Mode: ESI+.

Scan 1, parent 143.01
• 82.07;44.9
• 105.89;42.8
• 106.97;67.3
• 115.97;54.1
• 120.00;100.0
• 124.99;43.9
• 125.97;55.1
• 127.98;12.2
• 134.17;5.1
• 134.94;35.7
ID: Likely inorganic or metal-containing ion. (p = 0.65). RT 404 s.

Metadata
Species: Mus musculus
Mass spectrometer: maXis
Material: cecum
Data set: Autism MIA mouse model 20140808
Repository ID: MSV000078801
